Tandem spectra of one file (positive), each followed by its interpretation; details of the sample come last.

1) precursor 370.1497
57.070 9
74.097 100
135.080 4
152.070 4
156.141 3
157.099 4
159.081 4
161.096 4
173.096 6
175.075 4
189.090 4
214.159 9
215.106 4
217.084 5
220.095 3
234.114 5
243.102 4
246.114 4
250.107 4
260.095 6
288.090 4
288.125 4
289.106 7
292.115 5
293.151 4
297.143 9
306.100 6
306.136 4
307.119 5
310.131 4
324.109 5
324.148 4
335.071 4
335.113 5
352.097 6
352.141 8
Ion formula probably C17H24NO8+. A better scan would help confirm this. (p = 0.79). Observed at 2.9 min.
Peak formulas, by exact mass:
  352.141 C17H22NO7+ (H2O lost)
  335.113 C17H19O7+ (H2O + NH3 lost)
  324.109 C15H18NO7+ (C2H6O lost)
  310.131 C15H20NO6+ (C2H4O2 lost)
  307.119 C16H19O6+ (CH5NO2 lost)
  246.114 C14H16NO3+
  243.102 C15H15O3+
  234.114 C13H16NO3+
  214.159 C15H20N+
  175.075 C11H11O2+
  173.096 C12H13O+
  74.097 C4H12N+
  57.070 C4H9+

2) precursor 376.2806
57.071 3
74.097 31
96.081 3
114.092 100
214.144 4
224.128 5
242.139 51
Ranked ion formulas (unconfirmed): C18H38N3O5+ (70% of fragment height). If C18H38N3O5+: assigned ions: 214.144 C11H20NO3+, 114.092 C6H12NO+, 74.097 C4H12N+. Observed at 2.9 min.

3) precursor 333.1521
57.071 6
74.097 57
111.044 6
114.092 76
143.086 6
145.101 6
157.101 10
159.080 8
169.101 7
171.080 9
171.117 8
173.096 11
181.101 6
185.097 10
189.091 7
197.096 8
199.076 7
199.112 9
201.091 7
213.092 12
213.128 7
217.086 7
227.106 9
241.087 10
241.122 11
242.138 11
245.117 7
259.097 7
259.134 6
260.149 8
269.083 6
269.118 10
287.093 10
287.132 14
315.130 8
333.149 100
Low-mass fragments fit 169.101 C13H13+, 159.080 C11H11O+, 157.101 C12H13+, 143.086 C11H11+, 114.092 C6H12NO+, 111.044 C6H7O2+, 74.097 C4H12N+. Observed at 3.0 min.

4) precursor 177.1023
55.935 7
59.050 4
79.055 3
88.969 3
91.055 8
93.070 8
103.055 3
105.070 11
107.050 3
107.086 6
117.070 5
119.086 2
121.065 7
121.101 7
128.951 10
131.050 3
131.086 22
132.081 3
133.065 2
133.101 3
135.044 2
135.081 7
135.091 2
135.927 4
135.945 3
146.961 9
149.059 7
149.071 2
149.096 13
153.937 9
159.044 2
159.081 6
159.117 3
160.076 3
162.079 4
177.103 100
Ion formula probably C10H13N2O+. Observed at 3.1 min.

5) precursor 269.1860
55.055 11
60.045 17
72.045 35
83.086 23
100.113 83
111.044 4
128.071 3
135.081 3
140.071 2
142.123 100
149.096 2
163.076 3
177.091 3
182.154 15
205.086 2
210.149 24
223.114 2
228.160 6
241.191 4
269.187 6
Ion formula probably C14H25N2O3+. (p = 0.75). Observed at 3.1 min.
Peak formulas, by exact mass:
  269.187 C14H25N2O3+ (precursor)
  228.160 C12H22NO3+ (C2H3N lost)
  210.149 C12H20NO2+ (C2H5NO lost)
  182.154 C11H20NO+ (C3H5NO2 lost)
  142.123 C8H16NO+
  100.113 C6H14N+
  83.086 C6H11+
  72.045 C3H6NO+
  60.045 C2H6NO+
  55.055 C4H7+

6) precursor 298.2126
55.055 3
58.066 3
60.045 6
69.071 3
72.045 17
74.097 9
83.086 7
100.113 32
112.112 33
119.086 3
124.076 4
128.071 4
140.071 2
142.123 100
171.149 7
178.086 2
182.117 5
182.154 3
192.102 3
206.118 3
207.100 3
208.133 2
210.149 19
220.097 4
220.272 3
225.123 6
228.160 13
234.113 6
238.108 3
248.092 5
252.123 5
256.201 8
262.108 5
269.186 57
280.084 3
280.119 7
C15H28N3O3+; most likely C15H27N3O3 as [M+H]+. No structure assigned. A better scan would help confirm this. (p = 0.79). Observed at 3.1 min.
Peak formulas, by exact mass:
  269.186 C14H25N2O3+ (CH3N lost)
  228.160 C12H22NO3+ (C3H6N2 lost)
  225.123 C11H17N2O3+ (C4H11N lost)
  210.149 C12H20NO2+ (C3H8N2O lost)
  182.117 C10H16NO2+
  171.149 C9H19N2O+
  142.123 C8H16NO+
  112.112 C7H14N+
  100.113 C6H14N+
  83.086 C6H11+
  74.097 C4H12N+
  72.045 C3H6NO+
  60.045 C2H6NO+

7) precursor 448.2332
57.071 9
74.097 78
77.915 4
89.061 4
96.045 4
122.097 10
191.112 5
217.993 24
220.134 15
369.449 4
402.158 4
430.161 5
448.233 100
Low-mass fragments fit 122.097 C8H12N+, 96.045 C5H6NO+, 74.097 C4H12N+. Observed at 3.1 min.

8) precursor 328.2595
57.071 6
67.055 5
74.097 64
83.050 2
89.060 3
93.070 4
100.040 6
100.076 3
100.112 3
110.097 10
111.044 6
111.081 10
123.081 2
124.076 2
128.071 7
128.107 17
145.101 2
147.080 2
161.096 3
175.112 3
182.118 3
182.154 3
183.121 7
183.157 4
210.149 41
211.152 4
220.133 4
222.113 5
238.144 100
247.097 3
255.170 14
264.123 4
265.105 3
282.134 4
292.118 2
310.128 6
C17H34N3O3+; most likely C17H33N3O3 as [M+H]+. No structure assigned. A better scan would help confirm this. (p = 0.73). Observed at 3.2 min.
Peak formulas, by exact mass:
  255.170 C13H23N2O3+ (C4H11N lost)
  210.149 C12H20NO2+
  128.107 C7H14NO+
  128.071 C6H10NO2+
  111.081 C7H11O+
  111.044 C6H7O2+
  110.097 C7H12N+
  100.040 C4H6NO2+
  93.070 C7H9+
  74.097 C4H12N+
  67.055 C5H7+
  57.071 C4H9+
Possible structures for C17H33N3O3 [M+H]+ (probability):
  CCCCC(=O)NCCCCCC(=O)NCCCCCC(N)=O (in silico), p=0.11
  something else, p=0.89

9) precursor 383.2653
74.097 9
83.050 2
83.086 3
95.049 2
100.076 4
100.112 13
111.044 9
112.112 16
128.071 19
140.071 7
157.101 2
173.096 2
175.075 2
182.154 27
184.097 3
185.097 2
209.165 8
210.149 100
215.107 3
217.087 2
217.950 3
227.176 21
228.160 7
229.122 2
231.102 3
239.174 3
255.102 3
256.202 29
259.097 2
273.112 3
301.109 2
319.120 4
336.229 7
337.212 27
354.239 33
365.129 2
C19H35N4O4+; most likely C19H34N4O4 as [M+H]+. No structure assigned. (p = 0.86). Observed at 3.2 min.
Peak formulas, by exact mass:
  337.212 C18H29N2O4+ (CH6N2 lost)
  336.229 C18H30N3O3+ (CH5NO lost)
  256.202 C13H26N3O2+
  228.160 C12H22NO3+
  227.176 C12H23N2O2+
  210.149 C12H20NO2+
  209.165 C12H21N2O+
  182.154 C11H20NO+
  140.071 C7H10NO2+
  128.071 C6H10NO2+
  112.112 C7H14N+
  111.044 C6H7O2+
  100.112 C6H14N+
  100.076 C5H10NO+
  74.097 C4H12N+

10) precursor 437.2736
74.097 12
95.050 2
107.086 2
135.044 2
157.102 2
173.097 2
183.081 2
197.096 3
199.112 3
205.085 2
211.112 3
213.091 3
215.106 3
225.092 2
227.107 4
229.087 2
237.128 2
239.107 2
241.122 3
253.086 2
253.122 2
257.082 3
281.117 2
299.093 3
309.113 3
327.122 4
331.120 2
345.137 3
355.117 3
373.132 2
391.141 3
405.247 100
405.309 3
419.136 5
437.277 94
Ion formula probably C20H38N4NaO5+. Another ion of the same compound would help confirm this. Observed at 3.2 min.

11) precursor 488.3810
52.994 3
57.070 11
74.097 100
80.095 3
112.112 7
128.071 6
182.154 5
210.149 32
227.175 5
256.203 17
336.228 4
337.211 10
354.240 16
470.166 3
Ion formula probably C24H50N5O5+. Another ion of the same compound would help confirm this. (p = 0.82). Observed at 3.2 min.
Peak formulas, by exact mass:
  354.240 C20H34O5+•
  256.203 C13H26N3O2+
  210.149 C12H20NO2+
  128.071 C6H10NO2+
  112.112 C7H14N+
  74.097 C4H12N+
  57.070 C4H9+

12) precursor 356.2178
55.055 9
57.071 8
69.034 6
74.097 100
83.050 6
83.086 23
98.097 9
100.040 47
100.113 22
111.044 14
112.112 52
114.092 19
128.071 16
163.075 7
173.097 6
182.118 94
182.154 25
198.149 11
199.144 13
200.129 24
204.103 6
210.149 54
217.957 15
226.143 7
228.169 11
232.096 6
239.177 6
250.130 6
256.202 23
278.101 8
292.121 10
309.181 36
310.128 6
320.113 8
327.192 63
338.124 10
Ion formula probably C17H30N3O5+. (p = 0.56). Observed at 3.2 min.
Peak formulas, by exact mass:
  327.192 C16H27N2O5+ (CH3N lost)
  239.177 C13H23N2O2+
  210.149 C12H20NO2+
  200.129 C10H18NO3+
  199.144 C10H19N2O2+
  198.149 C11H20NO2+
  182.154 C11H20NO+
  182.118 C10H16NO2+
  173.097 C12H13O+
  128.071 C6H10NO2+
  114.092 C6H12NO+
  112.112 C7H14N+
  111.044 C6H7O2+
  100.113 C6H14N+
  100.040 C4H6NO2+
  98.097 C6H12N+
  83.086 C6H11+
  83.050 C5H7O+
  74.097 C4H12N+
  69.034 C4H5O+
  57.071 C4H9+
  55.055 C4H7+

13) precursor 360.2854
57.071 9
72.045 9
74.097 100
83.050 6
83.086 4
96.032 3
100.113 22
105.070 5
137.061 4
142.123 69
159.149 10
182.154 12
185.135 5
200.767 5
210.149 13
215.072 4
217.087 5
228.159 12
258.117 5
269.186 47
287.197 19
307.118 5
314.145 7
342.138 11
C18H38N3O4+; most likely C18H34N2O4 as [M+NH4]+. No structure assigned. A better scan would help confirm this. (p = 0.80). Observed at 3.2 min.
Peak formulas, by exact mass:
  287.197 C14H27N2O4+ (C4H11N lost)
  228.159 C12H22NO3+
  182.154 C11H20NO+
  159.149 C8H19N2O+
  142.123 C8H16NO+
  105.070 C8H9+
  100.113 C6H14N+
  83.050 C5H7O+
  74.097 C4H12N+
  72.045 C3H6NO+
  57.071 C4H9+

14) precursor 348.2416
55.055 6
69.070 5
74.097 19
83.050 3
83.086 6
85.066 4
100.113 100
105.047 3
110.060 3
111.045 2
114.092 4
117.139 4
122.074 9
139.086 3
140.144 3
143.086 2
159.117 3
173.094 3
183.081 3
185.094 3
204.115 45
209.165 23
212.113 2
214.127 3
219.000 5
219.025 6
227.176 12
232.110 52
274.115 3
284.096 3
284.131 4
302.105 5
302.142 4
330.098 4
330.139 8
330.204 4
Low-mass fragments fit 100.113 C6H14N+, 83.086 C6H11+, 74.097 C4H12N+, 69.070 C5H9+. Observed at 3.3 min.

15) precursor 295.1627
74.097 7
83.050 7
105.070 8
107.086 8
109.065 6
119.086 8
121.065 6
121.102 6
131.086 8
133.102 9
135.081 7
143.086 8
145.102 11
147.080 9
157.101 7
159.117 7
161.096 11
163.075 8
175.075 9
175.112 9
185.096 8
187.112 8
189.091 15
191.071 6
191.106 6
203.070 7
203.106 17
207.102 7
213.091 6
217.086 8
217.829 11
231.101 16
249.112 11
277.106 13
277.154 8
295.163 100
C13H24N2NaO4+; most likely C13H24N2O4 as [M+Na]+. No structure assigned. Another ion of the same compound would help confirm this. (p = 0.90). Observed at 3.4 min.
Peak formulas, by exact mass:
  295.163 C13H24N2NaO4+ (precursor)
  277.154 C13H22N2NaO3+ (H2O lost)
  207.102 C12H15O3+ (CH9N2NaO lost)
  189.091 C12H13O2+
  175.112 C12H15O+
  175.075 C11H11O2+
  163.075 C10H11O2+
  161.096 C11H13O+
  159.117 C12H15+
  157.101 C12H13+
  147.080 C10H11O+
  145.102 C11H13+
  143.086 C11H11+
  135.081 C9H11O+
  133.102 C10H13+
  131.086 C10H11+
  121.102 C9H13+
  121.065 C8H9O+
  119.086 C9H11+
  109.065 C7H9O+
  107.086 C8H11+
  105.070 C8H9+
  83.050 C5H7O+
  74.097 C4H12N+

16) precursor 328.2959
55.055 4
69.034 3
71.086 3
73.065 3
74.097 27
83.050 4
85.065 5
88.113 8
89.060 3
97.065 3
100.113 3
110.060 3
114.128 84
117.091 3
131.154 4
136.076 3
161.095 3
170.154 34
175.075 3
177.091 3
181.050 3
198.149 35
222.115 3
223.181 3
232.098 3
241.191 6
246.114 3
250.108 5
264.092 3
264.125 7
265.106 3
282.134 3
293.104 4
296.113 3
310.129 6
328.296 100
C18H38N3O2+; most likely C18H37N3O2 as [M+H]+. No structure assigned. (p = 0.78). Observed at 3.5 min.
Peak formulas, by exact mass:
  328.296 C18H38N3O2+ (precursor)
  198.149 C11H20NO2+
  170.154 C10H20NO+
  131.154 C7H19N2+
  114.128 C7H16N+
  88.113 C5H14N+
  85.065 C5H9O+
  83.050 C5H7O+
  74.097 C4H12N+
  55.055 C4H7+
Possible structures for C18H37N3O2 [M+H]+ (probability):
  CCCCCNC(=O)CCCCC(=O)NCCCCCCNC (in silico), p=0.11
  something else, p=0.89

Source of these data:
Source given for the study: environmental samples
Mass spectrometer: Q Exactive HF
Preparation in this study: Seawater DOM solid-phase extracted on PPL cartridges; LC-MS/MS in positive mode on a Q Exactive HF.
Run details: setting: incubation experiment E2; material: seawater dissolved organic matter; extract: PPL solid-phase extraction; method: LC-MS/MS positive mode, Q Exactive HF
Data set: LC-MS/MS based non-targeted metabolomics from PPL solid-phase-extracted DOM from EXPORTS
